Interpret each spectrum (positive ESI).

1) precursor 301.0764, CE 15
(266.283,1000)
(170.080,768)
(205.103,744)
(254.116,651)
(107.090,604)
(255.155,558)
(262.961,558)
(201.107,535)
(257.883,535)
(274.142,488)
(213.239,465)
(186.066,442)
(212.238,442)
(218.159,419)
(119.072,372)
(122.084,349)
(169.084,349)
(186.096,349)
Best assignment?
Tentative composition C18H15NaOP+. This ion alone may not settle the call. Much of the strong signal is not assigned to this ion. The spectrum may be mixed. It comes off at 608 s.

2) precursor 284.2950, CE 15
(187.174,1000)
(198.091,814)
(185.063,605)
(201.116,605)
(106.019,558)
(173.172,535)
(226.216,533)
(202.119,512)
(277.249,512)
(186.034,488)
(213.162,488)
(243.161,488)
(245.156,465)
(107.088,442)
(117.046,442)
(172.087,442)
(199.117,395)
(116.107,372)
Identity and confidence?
Tentative composition C18H38NO+. Much of the strong signal is not assigned to this ion. The spectrum may be mixed. It comes off at 613 s.

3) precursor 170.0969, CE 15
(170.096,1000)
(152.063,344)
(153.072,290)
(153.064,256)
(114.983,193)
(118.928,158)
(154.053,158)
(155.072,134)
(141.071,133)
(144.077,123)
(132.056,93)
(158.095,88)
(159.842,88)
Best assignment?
Tentative composition C12H12N+. It comes off at 621 s.

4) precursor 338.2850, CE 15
(338.285,1000) <C24H36N+ precursor>
(134.098,479) <C9H12N+>
(106.065,104) <C7H8N+>
(267.197,77)
(106.069,68)
(135.098,61)
(208.223,55)
(281.200,46)
(266.189,40) <C19H24N+ (loss of C5H12)>
(202.859,38)
(297.216,36)
(215.909,35)
(267.957,35)
(249.128,34)
(163.198,31)
(243.184,30)
(317.386,30)
(324.088,30)
Which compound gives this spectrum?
Tentative composition C24H36N+. A better scan would help confirm this. It comes off at 629 s.
Candidates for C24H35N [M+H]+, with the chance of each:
- 4-butyl-N-[4-(2,4,4-trimethylpentan-2-yl)phenyl]aniline, CCCCc1ccc(Nc2ccc(C(C)(C)CC(C)(C)C)cc2)cc1: 0.23
- none of these: 0.77

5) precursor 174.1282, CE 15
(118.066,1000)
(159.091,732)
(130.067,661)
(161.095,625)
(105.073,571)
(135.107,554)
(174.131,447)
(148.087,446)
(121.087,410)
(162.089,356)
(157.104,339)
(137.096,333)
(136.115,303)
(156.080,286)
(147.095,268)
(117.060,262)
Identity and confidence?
Tentative composition C12H16N+. A better scan would help confirm this. Much of the strong signal is not assigned to this ion. The spectrum may be mixed. It comes off at 631 s.

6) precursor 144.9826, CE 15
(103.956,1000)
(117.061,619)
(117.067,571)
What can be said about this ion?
Tentative composition C5H2N2NaS+. A better scan would help confirm this. Much of the strong signal is not assigned to this ion. It comes off at 634 s.

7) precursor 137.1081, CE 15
(106.065,1000) <C7H8N+ (loss of CH5N)>
(107.060,685) <C6H7N2+ (loss of C2H6)>
(137.107,613) <C8H13N2+ precursor>
What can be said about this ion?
Ion C8H13N2+, likely [M+H]+ of C8H12N2; structure open. A better scan would help confirm this. The spectrum may be mixed. It comes off at 645 s.
Candidates, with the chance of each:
- 5-ethyl-2-methylpyridin-1-ium-1-amine, CCc1ccc(C)[n+](N)c1 as [M]+: 0.12
- 1-ethyl-1-phenylhydrazine, CCN(N)c1ccccc1 as [M+H]+: 0.05
- [(1Z,3Z)-3-cycloprop-2-en-1-ylpenta-1,3-dienyl]hydrazine, CC=C(C=CNN)C1C=C1 as [M+H]+: 0.03
- none of these: 0.80

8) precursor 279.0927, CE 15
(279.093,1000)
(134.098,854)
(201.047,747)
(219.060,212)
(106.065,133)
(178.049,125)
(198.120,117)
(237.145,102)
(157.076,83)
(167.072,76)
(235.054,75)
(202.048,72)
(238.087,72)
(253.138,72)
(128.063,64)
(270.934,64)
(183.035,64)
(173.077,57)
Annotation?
Tentative composition C18H16OP+. It comes off at 647 s.

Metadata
MS platform: Waters SYNAPT G2-S
